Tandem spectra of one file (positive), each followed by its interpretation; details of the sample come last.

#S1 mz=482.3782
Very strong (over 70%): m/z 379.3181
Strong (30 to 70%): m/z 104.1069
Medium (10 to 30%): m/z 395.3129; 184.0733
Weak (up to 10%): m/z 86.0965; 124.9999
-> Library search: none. No formula scored well. Small ions: 104.1069 C5H14NO+, 86.0965 C5H12N+. Retention time: 5.5 min.

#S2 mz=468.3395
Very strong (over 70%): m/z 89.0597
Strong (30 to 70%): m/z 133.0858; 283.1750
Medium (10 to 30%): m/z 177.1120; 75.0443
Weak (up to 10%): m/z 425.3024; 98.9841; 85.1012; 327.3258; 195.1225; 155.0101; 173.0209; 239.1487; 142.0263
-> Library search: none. No formula scored well. Small ions: 89.0597 C4H9O2+, 85.1012 C6H13+, 75.0443 C3H7O2+. Retention time: 5.6 min.

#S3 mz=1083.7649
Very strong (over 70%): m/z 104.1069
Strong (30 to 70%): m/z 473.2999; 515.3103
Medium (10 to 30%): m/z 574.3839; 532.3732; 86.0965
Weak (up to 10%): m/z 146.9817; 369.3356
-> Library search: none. No formula scored well. Small ions: 104.1069 C5H14NO+, 86.0965 C5H12N+. Retention time: 5.7 min.

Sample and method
Organism: Tunicata
Acquired on: 6545 Q-TOF LC/MS
Preparation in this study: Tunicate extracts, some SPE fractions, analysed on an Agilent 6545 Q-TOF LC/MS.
Material: tunicate
Method: Agilent 6545 Q-TOF LC/MS
Study: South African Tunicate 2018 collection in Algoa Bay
